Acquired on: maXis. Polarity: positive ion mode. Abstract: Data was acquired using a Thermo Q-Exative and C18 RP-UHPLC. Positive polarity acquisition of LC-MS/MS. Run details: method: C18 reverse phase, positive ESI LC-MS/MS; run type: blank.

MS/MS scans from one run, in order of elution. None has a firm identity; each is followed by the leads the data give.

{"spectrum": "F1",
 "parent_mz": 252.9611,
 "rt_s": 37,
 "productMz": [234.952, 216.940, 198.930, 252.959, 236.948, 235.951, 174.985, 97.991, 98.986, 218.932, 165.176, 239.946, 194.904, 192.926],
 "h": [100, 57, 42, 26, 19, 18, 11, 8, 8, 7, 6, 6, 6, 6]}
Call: Reads as inorganic or metal-containing ion.

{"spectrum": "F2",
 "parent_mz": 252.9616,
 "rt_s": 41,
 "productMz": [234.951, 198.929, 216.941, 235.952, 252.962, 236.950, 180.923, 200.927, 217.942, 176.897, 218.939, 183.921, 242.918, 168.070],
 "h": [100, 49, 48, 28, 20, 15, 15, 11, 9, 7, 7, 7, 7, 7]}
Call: Reads as inorganic or metal-containing ion. This scan alone may not settle the call.

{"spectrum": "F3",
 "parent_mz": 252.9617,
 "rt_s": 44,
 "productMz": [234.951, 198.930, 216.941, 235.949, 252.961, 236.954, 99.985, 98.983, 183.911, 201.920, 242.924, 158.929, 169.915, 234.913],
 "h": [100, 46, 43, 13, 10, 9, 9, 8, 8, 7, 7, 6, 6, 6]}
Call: Reads as inorganic or metal-containing ion. This scan alone may not settle the call.

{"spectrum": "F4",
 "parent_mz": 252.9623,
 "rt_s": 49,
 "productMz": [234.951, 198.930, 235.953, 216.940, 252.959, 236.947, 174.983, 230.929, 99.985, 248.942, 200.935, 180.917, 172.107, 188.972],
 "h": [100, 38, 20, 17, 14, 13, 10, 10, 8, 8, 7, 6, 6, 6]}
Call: Reads as inorganic or metal-containing ion. This scan alone may not settle the call.

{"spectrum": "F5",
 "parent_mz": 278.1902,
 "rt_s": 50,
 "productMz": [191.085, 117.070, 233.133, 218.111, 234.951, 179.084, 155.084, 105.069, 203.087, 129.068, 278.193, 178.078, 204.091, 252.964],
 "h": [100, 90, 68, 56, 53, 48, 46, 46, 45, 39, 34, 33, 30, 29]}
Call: The ion is C20H24N+. Much of the strong signal is not assigned to this ion.

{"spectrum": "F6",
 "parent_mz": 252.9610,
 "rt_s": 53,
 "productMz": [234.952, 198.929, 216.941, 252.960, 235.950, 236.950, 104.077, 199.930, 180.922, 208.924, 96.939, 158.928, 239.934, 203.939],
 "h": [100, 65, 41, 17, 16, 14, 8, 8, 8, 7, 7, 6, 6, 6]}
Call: Reads as inorganic or metal-containing ion. This scan alone may not settle the call.

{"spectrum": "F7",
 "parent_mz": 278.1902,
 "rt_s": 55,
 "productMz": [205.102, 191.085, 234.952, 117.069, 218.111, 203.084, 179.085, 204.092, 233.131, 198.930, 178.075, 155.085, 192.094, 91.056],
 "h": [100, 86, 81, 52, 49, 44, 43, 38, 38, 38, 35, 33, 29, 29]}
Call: The ion is C20H24N+. Much of the strong signal is not assigned to this ion.

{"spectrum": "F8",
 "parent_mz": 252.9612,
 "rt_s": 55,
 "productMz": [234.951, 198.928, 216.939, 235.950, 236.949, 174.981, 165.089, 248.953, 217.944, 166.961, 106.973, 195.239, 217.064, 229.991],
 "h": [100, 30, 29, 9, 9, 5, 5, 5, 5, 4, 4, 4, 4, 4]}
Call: Reads as inorganic or metal-containing ion.

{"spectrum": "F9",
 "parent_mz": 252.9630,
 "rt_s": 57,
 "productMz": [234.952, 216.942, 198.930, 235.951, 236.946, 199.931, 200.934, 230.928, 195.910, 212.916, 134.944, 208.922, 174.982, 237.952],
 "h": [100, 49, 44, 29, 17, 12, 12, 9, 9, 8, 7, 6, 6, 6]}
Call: Reads as inorganic or metal-containing ion. This scan alone may not settle the call.

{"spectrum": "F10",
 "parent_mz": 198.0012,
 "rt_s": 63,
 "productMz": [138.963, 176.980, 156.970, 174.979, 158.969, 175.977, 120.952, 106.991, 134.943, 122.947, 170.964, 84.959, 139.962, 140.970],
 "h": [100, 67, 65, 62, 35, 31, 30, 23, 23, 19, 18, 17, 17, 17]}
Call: Reads as inorganic or metal-containing ion. This scan alone may not settle the call.

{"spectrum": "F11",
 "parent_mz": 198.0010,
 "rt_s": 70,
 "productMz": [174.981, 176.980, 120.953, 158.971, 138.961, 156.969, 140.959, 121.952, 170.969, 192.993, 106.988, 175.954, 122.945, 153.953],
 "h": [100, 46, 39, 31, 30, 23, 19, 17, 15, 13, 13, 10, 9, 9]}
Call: Reads as inorganic or metal-containing ion. This scan alone may not settle the call.

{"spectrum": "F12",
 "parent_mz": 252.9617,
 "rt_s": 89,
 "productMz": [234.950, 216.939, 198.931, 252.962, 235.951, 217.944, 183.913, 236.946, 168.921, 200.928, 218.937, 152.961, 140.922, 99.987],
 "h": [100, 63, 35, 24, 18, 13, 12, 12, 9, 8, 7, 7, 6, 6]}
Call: Reads as inorganic or metal-containing ion.

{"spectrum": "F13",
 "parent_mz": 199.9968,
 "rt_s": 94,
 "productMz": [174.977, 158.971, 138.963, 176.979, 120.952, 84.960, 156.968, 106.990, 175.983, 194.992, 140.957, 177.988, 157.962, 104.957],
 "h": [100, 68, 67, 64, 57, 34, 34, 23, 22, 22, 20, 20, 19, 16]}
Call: Reads as inorganic or metal-containing ion. This scan alone may not settle the call.

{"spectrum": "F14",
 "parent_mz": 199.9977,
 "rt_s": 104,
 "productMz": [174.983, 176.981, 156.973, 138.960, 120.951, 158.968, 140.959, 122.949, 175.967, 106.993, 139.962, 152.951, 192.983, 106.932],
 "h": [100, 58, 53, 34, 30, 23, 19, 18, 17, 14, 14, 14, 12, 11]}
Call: Reads as inorganic or metal-containing ion. This scan alone may not settle the call.

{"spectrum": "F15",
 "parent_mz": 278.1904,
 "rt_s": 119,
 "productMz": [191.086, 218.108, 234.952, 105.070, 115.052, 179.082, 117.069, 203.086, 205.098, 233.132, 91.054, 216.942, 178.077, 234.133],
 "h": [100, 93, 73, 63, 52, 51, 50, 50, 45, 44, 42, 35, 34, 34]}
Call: The ion is C20H24N+. Much of the strong signal is not assigned to this ion.

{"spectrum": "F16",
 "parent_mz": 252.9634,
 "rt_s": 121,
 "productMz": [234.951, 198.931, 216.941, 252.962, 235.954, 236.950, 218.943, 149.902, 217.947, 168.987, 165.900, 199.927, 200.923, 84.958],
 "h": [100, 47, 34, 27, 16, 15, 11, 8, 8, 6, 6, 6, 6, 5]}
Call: Reads as inorganic or metal-containing ion. This scan alone may not settle the call.

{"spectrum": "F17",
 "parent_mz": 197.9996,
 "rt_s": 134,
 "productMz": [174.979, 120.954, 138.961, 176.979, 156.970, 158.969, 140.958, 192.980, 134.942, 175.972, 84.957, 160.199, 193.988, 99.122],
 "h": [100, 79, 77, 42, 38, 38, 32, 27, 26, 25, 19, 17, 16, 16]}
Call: Reads as inorganic or metal-containing ion. This scan alone may not settle the call.

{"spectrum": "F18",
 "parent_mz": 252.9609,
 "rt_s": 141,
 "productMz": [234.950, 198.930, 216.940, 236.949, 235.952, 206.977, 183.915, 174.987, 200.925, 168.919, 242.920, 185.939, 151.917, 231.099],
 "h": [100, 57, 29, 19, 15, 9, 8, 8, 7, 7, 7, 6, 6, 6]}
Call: Reads as inorganic or metal-containing ion.

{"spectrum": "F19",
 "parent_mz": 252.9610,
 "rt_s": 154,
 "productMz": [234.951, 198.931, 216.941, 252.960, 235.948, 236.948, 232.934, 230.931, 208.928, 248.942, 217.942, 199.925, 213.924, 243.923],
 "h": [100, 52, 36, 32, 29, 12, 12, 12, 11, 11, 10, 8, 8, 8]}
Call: Reads as inorganic or metal-containing ion. This scan alone may not settle the call.

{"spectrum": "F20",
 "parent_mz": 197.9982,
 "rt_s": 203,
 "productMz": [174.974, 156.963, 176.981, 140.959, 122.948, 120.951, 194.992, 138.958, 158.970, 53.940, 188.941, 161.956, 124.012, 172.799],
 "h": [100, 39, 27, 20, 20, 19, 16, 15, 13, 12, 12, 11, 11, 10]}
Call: No confident match or formula.

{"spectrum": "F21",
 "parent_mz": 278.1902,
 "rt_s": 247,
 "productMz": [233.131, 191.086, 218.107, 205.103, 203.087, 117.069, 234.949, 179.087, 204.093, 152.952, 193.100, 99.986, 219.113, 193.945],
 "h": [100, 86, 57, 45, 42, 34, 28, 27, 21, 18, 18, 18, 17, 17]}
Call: The ion is C20H24N+. This scan alone may not settle the call.
Fragment ions: 117.069 C9H9+; 179.087 C14H11+ loss of C6H13N; 191.086 C15H11+ loss of C5H13N; 193.100 C15H13+ loss of C5H11N; 233.131 C18H17+ loss of C2H7N

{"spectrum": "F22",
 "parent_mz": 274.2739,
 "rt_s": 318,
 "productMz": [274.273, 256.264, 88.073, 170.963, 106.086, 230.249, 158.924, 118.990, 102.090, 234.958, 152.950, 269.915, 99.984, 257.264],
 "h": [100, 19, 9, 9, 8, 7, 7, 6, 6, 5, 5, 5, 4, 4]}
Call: The ion is C16H36NO2+.

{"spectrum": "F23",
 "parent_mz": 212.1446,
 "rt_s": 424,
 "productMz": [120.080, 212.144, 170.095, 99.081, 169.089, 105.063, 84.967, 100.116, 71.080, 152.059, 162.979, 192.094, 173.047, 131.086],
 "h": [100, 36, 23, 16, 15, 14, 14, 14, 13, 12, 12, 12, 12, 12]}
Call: The ion is C15H18N+. This scan alone may not settle the call. Much of the strong signal is not assigned to this ion.

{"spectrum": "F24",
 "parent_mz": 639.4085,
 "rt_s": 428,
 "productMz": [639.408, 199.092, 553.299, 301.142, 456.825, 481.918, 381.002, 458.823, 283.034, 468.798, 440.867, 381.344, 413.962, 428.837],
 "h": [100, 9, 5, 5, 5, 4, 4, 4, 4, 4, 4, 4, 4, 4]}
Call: Best ion formula, uncertain: C33H60NaO10+.

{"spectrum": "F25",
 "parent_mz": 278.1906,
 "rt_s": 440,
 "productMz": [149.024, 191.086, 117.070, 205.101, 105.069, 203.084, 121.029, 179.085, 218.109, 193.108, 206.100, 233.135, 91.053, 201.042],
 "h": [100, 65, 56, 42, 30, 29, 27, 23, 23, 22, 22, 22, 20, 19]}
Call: The ion is C20H24N+. Much of the strong signal is not assigned to this ion.

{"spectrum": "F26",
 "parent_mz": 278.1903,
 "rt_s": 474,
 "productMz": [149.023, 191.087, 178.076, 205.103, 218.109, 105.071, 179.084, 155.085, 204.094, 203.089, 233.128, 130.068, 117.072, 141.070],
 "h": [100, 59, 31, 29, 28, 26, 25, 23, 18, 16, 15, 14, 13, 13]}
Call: The ion is C20H24N+.

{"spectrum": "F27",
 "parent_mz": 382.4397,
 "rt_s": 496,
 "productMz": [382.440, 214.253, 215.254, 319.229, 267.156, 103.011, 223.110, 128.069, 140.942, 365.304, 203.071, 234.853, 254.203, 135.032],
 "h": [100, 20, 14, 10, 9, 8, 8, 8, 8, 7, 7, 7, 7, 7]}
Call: Best ion formula, uncertain: C26H56N+.

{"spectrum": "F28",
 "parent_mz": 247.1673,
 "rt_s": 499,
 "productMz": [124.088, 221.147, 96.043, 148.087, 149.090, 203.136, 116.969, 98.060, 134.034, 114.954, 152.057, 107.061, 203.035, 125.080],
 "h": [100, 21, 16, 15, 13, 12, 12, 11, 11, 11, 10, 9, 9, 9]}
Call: Best ion formula, uncertain: C12H19N6+. This scan alone may not settle the call.
Fragment ions: 107.061 C6H7N2+; 124.088 C6H10N3+; 148.087 C8H10N3+ loss of C4H9N3

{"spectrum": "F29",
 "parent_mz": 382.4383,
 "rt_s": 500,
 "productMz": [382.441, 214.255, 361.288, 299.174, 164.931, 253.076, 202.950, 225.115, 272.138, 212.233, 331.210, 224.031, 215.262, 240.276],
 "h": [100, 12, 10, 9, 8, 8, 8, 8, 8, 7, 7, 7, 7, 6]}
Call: Best ion formula, uncertain: C26H56N+. This scan alone may not settle the call.
